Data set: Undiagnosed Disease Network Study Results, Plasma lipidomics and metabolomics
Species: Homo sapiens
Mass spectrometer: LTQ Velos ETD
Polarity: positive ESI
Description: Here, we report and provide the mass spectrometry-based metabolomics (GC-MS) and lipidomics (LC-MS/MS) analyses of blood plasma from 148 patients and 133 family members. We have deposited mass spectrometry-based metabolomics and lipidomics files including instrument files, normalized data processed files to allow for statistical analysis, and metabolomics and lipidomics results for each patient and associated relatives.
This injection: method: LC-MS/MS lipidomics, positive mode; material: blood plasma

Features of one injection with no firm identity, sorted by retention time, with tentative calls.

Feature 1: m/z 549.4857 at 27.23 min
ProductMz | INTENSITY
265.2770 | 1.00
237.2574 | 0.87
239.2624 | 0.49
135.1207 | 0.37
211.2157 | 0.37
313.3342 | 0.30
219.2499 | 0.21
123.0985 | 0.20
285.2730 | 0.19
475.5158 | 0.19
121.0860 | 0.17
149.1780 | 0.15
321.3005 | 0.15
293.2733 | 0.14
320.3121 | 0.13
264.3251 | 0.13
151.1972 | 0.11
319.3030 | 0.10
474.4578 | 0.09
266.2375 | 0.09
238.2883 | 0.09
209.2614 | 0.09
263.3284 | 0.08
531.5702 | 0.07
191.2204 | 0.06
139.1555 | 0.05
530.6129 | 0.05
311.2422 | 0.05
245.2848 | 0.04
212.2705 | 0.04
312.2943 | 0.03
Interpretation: Best ion formula, uncertain: C35H65O4+.

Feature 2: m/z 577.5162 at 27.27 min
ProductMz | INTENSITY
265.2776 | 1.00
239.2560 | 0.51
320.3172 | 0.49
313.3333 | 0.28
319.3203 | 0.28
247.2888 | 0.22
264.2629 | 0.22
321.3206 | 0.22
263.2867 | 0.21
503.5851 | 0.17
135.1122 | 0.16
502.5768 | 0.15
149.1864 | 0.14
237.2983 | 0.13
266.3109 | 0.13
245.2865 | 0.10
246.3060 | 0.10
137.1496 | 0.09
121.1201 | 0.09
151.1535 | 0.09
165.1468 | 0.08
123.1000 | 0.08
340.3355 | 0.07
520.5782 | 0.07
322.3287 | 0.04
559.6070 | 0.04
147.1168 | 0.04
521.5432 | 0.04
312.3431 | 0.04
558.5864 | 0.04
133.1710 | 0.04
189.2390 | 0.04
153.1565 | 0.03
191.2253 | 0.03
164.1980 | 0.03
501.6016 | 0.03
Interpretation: Ion formula C37H69O4+; adduct and structure open. A better scan would help confirm this.

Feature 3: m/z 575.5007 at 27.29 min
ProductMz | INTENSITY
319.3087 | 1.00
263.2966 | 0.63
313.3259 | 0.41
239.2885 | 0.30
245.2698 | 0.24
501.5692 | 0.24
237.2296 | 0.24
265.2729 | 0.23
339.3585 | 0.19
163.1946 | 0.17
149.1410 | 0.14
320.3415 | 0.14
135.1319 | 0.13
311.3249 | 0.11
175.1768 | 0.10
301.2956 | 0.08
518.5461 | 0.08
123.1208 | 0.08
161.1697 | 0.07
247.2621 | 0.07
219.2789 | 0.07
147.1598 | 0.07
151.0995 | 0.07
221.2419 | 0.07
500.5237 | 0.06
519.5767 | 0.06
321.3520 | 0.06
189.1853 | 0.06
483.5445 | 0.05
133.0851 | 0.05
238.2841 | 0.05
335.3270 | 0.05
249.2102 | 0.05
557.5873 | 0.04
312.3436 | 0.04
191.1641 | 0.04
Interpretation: Best ion formula, uncertain: C37H67O4+. A better scan would help confirm this.

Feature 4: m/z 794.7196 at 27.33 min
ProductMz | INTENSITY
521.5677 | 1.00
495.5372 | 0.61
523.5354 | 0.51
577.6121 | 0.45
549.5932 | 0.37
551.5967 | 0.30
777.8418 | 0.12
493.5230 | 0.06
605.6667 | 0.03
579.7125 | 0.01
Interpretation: Ion formula C49H96NO6+; adduct and structure open. A better scan would help confirm this.

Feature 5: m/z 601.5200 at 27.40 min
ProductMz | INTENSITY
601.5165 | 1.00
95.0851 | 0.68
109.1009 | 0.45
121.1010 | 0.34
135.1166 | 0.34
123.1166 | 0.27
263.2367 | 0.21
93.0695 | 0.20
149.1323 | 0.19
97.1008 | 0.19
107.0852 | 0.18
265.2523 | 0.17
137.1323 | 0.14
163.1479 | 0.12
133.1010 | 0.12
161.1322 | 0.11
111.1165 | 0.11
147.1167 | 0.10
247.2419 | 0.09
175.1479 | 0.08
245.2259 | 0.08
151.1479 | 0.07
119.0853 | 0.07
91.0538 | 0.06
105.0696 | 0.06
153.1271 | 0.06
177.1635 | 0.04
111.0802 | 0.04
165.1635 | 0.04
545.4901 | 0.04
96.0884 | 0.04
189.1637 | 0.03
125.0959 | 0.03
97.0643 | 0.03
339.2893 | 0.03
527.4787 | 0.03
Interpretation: Ion C39H69O4+, likely [M+H-H2O]+ of C39H70O5; structure open.
Peak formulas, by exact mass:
  91.0538 C7H7+
  93.0695 C7H9+
  95.0851 C7H11+
  97.0643 C6H9O+
  97.1008 C7H13+
  105.0696 C8H9+
  107.0852 C8H11+
  109.1009 C8H13+
  111.0802 C7H11O+
  111.1165 C8H15+
  119.0853 C9H11+
  121.1010 C9H13+
  123.1166 C9H15+
  125.0959 C8H13O+
  133.1010 C10H13+
  135.1166 C10H15+
  137.1323 C10H17+
  147.1167 C11H15+
  149.1323 C11H17+
  151.1479 C11H19+
  153.1271 C10H17O+
  161.1322 C12H17+
  163.1479 C12H19+
  165.1635 C12H21+
  175.1479 C13H19+
  177.1635 C13H21+
  189.1637 C14H21+
  245.2259 C18H29+
  247.2419 C18H31+
  263.2367 C18H31O+
  265.2523 C18H33O+
  339.2893 C21H39O3+
  545.4901 C36H65O3+ (C3H4O lost)
  601.5165 C39H69O4+ precursor

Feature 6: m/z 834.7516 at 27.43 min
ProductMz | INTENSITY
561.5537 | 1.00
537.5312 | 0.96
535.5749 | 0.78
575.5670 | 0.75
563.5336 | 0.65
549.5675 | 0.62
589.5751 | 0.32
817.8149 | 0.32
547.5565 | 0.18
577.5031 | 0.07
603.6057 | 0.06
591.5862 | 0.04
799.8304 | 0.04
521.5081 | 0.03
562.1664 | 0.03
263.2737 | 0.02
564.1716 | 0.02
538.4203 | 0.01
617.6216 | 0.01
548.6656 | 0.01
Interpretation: Best ion formula, uncertain: C52H100NO6+. A better scan would help confirm this.

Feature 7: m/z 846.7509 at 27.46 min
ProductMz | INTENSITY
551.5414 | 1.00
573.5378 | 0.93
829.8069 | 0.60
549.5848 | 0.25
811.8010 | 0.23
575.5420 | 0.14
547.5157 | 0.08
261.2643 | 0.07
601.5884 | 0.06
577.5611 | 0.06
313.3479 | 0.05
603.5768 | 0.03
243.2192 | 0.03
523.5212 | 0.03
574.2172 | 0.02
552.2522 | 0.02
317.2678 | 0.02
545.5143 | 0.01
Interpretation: Ion formula C53H100NO6+; adduct and structure open. A better scan would help confirm this.

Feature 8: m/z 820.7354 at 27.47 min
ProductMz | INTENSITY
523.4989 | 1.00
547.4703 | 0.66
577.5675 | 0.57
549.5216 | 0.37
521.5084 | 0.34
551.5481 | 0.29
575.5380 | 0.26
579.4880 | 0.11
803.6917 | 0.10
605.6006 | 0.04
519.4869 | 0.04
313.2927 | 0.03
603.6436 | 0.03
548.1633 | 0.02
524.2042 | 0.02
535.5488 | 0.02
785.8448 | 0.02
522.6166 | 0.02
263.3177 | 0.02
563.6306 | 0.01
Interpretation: Ion formula C51H98NO6+; adduct and structure open.
